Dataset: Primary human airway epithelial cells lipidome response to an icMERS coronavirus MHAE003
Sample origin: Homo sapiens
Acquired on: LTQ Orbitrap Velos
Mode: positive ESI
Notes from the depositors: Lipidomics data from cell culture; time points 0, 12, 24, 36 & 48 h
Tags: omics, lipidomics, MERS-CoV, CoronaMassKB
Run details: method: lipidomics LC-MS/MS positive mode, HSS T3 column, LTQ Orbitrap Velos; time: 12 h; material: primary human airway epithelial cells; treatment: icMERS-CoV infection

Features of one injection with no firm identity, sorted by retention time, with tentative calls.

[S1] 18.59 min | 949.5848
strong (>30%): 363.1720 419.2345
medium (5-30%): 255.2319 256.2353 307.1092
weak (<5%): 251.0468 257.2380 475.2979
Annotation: Ion formula probably C56H87O8P2+. Estimated probability 0.76.
Assigned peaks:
- m/z 255.2319 C16H31O2+
Ranked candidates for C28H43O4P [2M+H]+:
- bis(2,4-ditert-butylphenyl) hydrogen phosphate, CC(C)(C)c1ccc(OP(=O)(O)Oc2ccc(C(C)(C)C)cc2C(C)(C)C)c(C(C)(C)C)c1 0.30
- bis(2,6-ditert-butylphenyl) hydrogen phosphate, CC(C)(C)c1cccc(C(C)(C)C)c1OP(=O)(O)Oc1c(C(C)(C)C)cccc1C(C)(C)C 0.06
- bis(2,3-ditert-butylphenyl) hydrogen phosphate, CC(C)(C)c1cccc(OP(=O)(O)Oc2cccc(C(C)(C)C)c2C(C)(C)C)c1C(C)(C)C 0.03
- none of these 0.61

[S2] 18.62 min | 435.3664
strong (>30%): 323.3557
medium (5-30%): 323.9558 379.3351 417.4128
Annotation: Candidate ion formulas, none certain: C25H47N4O2+ (score 0.08, explains 34%). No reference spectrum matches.

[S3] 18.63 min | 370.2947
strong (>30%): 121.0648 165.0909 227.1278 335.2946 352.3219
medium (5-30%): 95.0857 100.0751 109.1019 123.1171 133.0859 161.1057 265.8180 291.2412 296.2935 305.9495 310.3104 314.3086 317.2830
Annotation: Candidate ion formulas, none certain: C21H40NO4+ (score 0.59, explains 66%). Assuming C21H40NO4+: main product ions: 296.2935 C19H38NO+, 227.1278 C12H19O4+, 165.0909 C10H13O2+, 123.1171 C9H15+, 121.0648 C8H9O+, 109.1019 C8H13+, 95.0857 C7H11+. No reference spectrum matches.

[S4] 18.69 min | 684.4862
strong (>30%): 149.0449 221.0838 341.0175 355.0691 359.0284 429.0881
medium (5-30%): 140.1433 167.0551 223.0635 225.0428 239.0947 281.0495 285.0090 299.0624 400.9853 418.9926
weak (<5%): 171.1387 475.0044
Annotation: Reads as siloxane background ion. Estimated probability 0.95.

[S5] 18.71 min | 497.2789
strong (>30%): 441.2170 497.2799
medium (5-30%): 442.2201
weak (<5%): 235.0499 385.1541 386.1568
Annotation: Ion formula probably C28H43NaO4P+. This ion alone may not settle the call. Estimated probability 0.72.
Assigned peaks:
- m/z 497.2799 C28H43NaO4P+ precursor
- m/z 441.2170 C24H35NaO4P+ (loss of C4H8)
- m/z 385.1541 C20H27NaO4P+

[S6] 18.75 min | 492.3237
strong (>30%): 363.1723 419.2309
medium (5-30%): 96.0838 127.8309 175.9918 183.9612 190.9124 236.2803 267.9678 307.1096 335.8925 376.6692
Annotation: Ion formula probably C28H47NO4P+. This ion alone may not settle the call. Estimated probability 0.70.
Assigned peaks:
- m/z 363.1723 C20H28O4P+
- m/z 307.1096 C16H20O4P+

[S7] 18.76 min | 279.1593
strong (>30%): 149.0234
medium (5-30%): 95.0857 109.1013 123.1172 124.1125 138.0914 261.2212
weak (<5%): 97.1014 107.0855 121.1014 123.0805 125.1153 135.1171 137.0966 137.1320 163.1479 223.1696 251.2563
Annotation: C16H23O4+; most likely C16H22O4 as [M+H]+. No structure assigned. Class: Benzene and substituted derivatives. Estimated probability 0.93.
Assigned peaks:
- m/z 223.1696 C14H23O2+ (loss of C2O2)
- m/z 149.0234 C8H5O3+
- m/z 123.1172 C9H15+
- m/z 109.1013 C8H13+
- m/z 95.0857 C7H11+
Ranked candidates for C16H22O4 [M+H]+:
- Dibutyl phthalate, CCCCOC(=O)c1ccccc1C(=O)OCCCC 0.30
- Diisobutyl phthalate, CC(C)COC(=O)c1ccccc1C(=O)OCC(C)C 0.07
- MEHP, CCCCC(CC)COC(=O)c1ccccc1C(=O)O 0.05
- none of these 0.58

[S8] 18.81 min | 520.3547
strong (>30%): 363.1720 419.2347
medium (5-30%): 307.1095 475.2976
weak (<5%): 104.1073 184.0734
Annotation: [M+NH4]+ of C30H47O4P; best candidate, uncertain: bis(2,4-ditert-butylphenyl) ethyl phosphate, CCOP(=O)(Oc1ccc(C(C)(C)C)cc1C(C)(C)C)Oc1ccc(C(C)(C)C)cc1C(C)(C)C. Estimated probability 0.63.
Assigned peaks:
- m/z 475.2976 C28H44O4P+ (loss of C2H7N)
- m/z 419.2347 C24H36O4P+
- m/z 363.1720 C20H28O4P+
- m/z 307.1095 C16H20O4P+
- m/z 184.0734 C5H15NO4P+
Ranked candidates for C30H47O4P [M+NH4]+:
- bis(2,4-ditert-butylphenyl) ethyl phosphate, CCOP(=O)(Oc1ccc(C(C)(C)C)cc1C(C)(C)C)Oc1ccc(C(C)(C)C)cc1C(C)(C)C 0.63
- none of these 0.37

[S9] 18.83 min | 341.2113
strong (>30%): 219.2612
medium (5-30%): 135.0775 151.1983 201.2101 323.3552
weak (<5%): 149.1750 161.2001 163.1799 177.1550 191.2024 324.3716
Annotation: Ion formula C22H29O3+; adduct and structure open. This scan alone may not settle the call. Much of the strong signal is not assigned to this ion.

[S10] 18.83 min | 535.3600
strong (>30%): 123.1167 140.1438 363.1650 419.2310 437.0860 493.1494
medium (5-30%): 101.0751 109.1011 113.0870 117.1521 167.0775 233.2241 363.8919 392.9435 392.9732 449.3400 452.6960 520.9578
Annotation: Small ions: 140.1438 C9H18N+, 123.1167 C9H15+, 109.1011 C8H13+. No formula scored well. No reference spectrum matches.

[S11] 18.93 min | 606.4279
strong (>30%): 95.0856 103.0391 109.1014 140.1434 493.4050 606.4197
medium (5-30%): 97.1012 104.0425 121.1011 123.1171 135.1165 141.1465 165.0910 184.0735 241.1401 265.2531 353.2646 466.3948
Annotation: Small ions: 140.1434 C9H18N+, 135.1165 C10H15+, 123.1171 C9H15+, 121.1011 C9H13+, 109.1014 C8H13+, 103.0391 C4H7O3+, 97.1012 C7H13+, 95.0856 C7H11+. No formula scored well. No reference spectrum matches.

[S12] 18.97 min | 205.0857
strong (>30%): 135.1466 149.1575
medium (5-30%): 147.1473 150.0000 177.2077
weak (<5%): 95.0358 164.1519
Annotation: Ion formula C12H13O3+; adduct and structure open. This scan alone may not settle the call. Much of the strong signal is not assigned to this ion.

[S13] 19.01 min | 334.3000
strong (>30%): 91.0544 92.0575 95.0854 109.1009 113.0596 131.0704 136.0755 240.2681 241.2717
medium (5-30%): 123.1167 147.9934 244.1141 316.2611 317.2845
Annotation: Small ions: 123.1167 C9H15+, 109.1009 C8H13+, 95.0854 C7H11+, 91.0544 C7H7+. Commonly read as 91.0544 (benzyl or tropylium), though other structures fit. No formula scored well. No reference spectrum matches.

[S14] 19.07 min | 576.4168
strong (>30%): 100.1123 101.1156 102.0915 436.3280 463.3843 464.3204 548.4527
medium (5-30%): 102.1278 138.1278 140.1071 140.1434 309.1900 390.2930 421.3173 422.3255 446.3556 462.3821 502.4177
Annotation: Precursor loses C2H2O3 to 502.4177. Small ions: 140.1434 C9H18N+, 138.1278 C9H16N+, 102.1278 C6H16N+, 100.1123 C6H14N+. No formula scored well. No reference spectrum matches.

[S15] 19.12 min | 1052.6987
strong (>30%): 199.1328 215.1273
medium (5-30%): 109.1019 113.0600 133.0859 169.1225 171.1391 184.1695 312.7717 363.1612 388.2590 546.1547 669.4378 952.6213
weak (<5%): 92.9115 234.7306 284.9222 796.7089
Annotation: Small ions: 171.1391 C10H19O2+, 109.1019 C8H13+. No formula scored well. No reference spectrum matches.

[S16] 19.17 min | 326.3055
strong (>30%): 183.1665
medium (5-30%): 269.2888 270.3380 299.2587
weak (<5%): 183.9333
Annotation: Ion formula C20H40NO2+; adduct and structure open. Much of the strong signal is not assigned to this ion.

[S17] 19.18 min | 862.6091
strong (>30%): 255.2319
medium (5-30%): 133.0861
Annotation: Likely CCCCCCCCCCCCCC(=O)OCCOCCOCCOCCOCCOCCOCCOCCOCCOCCOCCOCCOCCOCCO or a close isomer (C42H84O16, [M+NH4]+). Class: Fatty Acyls. Estimated probability 0.76.
Assigned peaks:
- m/z 255.2319 C16H31O2+
- m/z 133.0861 C6H13O3+
Ranked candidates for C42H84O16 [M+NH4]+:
- CCCCCCCCCCCCCC(=O)OCCOCCOCCOCCOCCOCCOCCOCCOCCOCCOCCOCCOCCOCCO 0.76
- none of these 0.24

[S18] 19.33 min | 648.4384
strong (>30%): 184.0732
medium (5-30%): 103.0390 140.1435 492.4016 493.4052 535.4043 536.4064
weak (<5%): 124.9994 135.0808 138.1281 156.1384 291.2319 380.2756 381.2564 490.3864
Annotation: Small ions: 140.1435 C9H18N+, 103.0390 C4H7O3+. No formula scored well. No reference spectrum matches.

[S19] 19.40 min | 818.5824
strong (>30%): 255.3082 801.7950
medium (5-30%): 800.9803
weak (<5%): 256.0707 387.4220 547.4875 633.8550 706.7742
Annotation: Ion formula C40H84NO15+; adduct and structure open. This scan alone may not settle the call. Much of the strong signal is not assigned to this ion.

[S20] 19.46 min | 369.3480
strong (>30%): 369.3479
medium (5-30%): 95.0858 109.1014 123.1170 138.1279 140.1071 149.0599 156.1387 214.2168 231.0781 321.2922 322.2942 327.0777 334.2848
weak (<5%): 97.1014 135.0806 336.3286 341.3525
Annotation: Precursor loses CO to 341.3525. Small ions: 156.1387 C9H18NO+, 138.1279 C9H16N+, 123.1170 C9H15+, 109.1014 C8H13+, 97.1014 C7H13+, 95.0858 C7H11+. No formula scored well. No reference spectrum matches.

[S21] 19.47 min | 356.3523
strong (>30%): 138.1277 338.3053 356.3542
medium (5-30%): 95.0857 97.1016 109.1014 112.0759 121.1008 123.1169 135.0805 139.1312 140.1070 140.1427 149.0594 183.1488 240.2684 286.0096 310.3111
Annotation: Ion formula probably C22H46NO2+. This scan alone may not settle the call. Estimated probability 0.80.
Assigned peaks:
- m/z 356.3542 C22H46NO2+ precursor
- m/z 310.3111 C20H40NO+ (loss of C2H6O)
- m/z 240.2684 C16H34N+
- m/z 140.1427 C9H18N+
- m/z 140.1070 C8H14NO+
- m/z 138.1277 C9H16N+
- m/z 123.1169 C9H15+
- m/z 121.1008 C9H13+
- m/z 112.0759 C6H10NO+
- m/z 109.1014 C8H13+
- m/z 97.1016 C7H13+
- m/z 95.0857 C7H11+

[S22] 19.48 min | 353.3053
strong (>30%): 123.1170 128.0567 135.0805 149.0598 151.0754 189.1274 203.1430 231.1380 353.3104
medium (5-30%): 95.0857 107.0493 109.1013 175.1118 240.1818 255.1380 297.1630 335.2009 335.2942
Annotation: C22H41O3+; most likely C22H40O3 as [M+H]+. No structure assigned.

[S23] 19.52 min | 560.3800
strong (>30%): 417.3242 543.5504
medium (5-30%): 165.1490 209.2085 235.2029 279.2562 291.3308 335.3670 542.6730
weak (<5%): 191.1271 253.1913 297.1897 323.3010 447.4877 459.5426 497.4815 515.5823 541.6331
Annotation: Ion formula probably C29H54NO9+. This scan alone may not settle the call. Much of the strong signal is not assigned to this ion.

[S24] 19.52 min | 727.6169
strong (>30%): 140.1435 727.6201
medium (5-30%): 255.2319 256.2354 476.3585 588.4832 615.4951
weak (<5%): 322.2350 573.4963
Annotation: Small ions: 140.1435 C9H18N+. Candidate ion formulas, none certain: C42H83N2O7+ (score 0.10, explains 90%). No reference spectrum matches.

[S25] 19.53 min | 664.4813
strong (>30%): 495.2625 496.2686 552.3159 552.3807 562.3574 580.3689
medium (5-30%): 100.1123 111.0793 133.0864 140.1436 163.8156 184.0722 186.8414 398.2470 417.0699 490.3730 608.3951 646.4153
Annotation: Small ions: 140.1436 C9H18N+, 133.0864 C6H13O3+, 100.1123 C6H14N+. No formula scored well. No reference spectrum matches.
